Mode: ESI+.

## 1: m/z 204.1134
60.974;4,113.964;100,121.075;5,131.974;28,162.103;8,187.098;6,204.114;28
Fragments with one fitting formula: 162.103 C9H12N3+, 121.075 C7H9N2+. Retention 567 s.

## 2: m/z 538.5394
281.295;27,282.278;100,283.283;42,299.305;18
The ion is C34H69N2O2+. The selected precursor is its M+1 isotope peak. Retention 586 s.

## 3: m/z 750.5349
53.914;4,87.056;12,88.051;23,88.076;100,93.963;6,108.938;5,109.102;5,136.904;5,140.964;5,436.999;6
Fragments with one fitting formula: 88.076 C4H10NO+, 87.056 C3H7N2O+. Retention 628 s.

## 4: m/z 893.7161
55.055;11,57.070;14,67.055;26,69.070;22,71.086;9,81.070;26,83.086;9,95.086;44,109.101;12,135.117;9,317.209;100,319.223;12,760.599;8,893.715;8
Tentative composition C55H98NaO7+. Retention 638 s.
Peak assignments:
  55.055 C4H7+
  57.070 C4H9+
  67.055 C5H7+
  69.070 C5H9+
  71.086 C5H11+
  81.070 C6H9+
  83.086 C6H11+
  95.086 C7H11+
  109.101 C8H13+
  135.117 C10H15+
  317.209 C18H30NaO3+
  893.715 C55H98NaO7+ (precursor)

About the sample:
Organism or sample type: Mus musculus
MS platform: Q Exactive
Preparation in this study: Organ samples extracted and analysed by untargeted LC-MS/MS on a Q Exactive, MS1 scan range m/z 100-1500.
Sex: female
Material: heart
Project: ABX 3D Mouse Plates 22-28
Keywords: 3DMouse
Repository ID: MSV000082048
